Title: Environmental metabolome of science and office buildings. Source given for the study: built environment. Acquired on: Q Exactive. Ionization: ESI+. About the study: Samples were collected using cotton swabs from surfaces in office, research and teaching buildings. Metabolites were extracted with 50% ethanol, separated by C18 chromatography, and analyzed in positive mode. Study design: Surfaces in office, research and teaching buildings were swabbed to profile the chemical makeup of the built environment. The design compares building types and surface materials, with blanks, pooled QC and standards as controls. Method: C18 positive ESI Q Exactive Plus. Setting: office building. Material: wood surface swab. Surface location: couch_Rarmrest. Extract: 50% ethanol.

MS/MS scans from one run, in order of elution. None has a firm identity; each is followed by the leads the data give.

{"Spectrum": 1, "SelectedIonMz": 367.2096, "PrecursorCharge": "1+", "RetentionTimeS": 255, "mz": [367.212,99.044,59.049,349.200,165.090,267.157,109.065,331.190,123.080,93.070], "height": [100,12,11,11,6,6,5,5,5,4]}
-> Neutral losses: H2O to 349.200. By mass alone: 123.080 C8H11O+, 109.065 C7H9O+, 99.044 C5H7O2+, 93.070 C7H9+, 59.049 C3H7O+. Formula: undetermined. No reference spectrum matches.

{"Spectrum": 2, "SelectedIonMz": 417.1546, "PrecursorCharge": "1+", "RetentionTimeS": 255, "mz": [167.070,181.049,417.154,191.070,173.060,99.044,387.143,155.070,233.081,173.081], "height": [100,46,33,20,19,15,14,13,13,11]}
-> Likely formula C22H24O8 ([M+H]+, ion C22H25O8+).
Assigned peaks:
- m/z 99.044 C5H7O2+
- m/z 155.070 C8H11O3+
- m/z 167.070 C9H11O3+
- m/z 173.060 C11H9O2+
- m/z 173.081 C8H13O4+
- m/z 181.049 C9H9O4+
- m/z 191.070 C11H11O3+
- m/z 233.081 C13H13O4+
- m/z 387.143 C21H23O7+ (loss of CH2O)
- m/z 417.154 C22H25O8+ (precursor)
Chance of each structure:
- COc1cc(C2OCC3C(c4cc(OC)c5c(c4)OCO5)OCC23)cc(OC)c1O as [M+H]+, p=0.07
- COc1cc(C2OCC3C(c4cc(OC)c(O)c(OC)c4)OCC23)cc(C=O)c1O as [M+H]+, p=0.04
- Ciwujiatone, COc1cc(C(=O)C2COC(c3cc(OC)c(O)c(OC)c3)C2CO)cc(OC)c1O as [M+H-H2O]+, p=0.04
- 1-Acetoxypinoresinol, COc1cc(C2OCC3(OC(C)=O)C(c4ccc(O)c(OC)c4)OCC23)ccc1O as [M+H]+, p=0.04
- something else, p=0.81

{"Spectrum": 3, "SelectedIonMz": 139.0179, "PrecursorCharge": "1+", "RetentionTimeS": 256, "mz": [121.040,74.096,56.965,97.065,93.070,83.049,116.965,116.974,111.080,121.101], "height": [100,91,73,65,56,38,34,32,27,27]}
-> Formula: undetermined. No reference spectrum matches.

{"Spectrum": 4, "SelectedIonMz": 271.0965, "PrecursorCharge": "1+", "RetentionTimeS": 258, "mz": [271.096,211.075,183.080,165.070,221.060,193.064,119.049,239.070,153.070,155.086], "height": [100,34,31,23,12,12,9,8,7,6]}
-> Tentatively COc1cc(C=Cc2ccc(O)c(C=O)c2)ccc1O or a related isomer (C16H14O4, [M+H]+). Likely class: Stilbenes.
Assigned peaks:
- m/z 119.049 C8H7O+
- m/z 153.070 C12H9+
- m/z 155.086 C12H11+
- m/z 165.070 C13H9+
- m/z 183.080 C13H11O+ (loss of C3H4O3)
- m/z 193.064 C14H9O+ (loss of C2H6O3)
- m/z 211.075 C14H11O2+ (loss of C2H4O2)
- m/z 221.060 C15H9O2+ (loss of CH6O2)
- m/z 239.070 C15H11O3+ (loss of CH4O)
- m/z 271.096 C16H15O4+ (precursor)
Chance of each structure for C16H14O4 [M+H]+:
- COc1cc(C=Cc2ccc(O)c(C=O)c2)ccc1O, p=0.12
- COc1cc(C=Cc2ccc(O)cc2)cc(C=O)c1O (in silico), p=0.05
- something else, p=0.83

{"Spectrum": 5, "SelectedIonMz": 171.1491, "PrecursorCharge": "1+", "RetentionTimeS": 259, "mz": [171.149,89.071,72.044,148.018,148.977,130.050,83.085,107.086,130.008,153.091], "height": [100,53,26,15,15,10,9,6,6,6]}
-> Tentatively 3-Cyclohexyl-1,1-dimethylurea, CN(C)C(=O)NC1CCCCC1 or a related isomer (C9H18N2O, [M+H]+).
Assigned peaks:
- m/z 72.044 C3H6NO+ (loss of C6H13N)
- m/z 83.085 C6H11+ (loss of C3H8N2O)
- m/z 89.071 C3H9N2O+ (loss of C6H10)
- m/z 107.086 C8H11+ (loss of CH8N2O)
- m/z 171.149 C9H19N2O+ (precursor)
Chance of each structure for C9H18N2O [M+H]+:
- 3-Cyclohexyl-1,1-dimethylurea, CN(C)C(=O)NC1CCCCC1, p=0.47
- something else, p=0.53

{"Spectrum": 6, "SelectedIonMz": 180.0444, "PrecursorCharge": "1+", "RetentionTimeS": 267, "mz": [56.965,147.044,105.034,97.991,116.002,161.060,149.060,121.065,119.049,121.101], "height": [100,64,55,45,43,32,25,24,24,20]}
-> Likely calcium adduct ion: CaC6H10N3O+.

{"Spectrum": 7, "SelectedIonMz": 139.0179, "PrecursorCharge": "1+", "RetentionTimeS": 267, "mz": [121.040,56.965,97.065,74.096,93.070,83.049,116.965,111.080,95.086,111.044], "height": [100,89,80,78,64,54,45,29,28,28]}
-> Formula: undetermined. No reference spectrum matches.

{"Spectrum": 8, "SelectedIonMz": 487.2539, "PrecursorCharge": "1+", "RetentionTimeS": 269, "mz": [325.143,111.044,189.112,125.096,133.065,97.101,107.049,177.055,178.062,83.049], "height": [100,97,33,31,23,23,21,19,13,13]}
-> Ion formula C24H39O10+; adduct and structure open. Another ion of the same compound would help confirm this.
Assigned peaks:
- m/z 83.049 C5H7O+
- m/z 97.101 C7H13+
- m/z 107.049 C7H7O+
- m/z 111.044 C6H7O2+
- m/z 125.096 C8H13O+
- m/z 133.065 C9H9O+
- m/z 177.055 C10H9O3+
- m/z 178.062 C10H10O3+•
- m/z 189.112 C9H17O4+
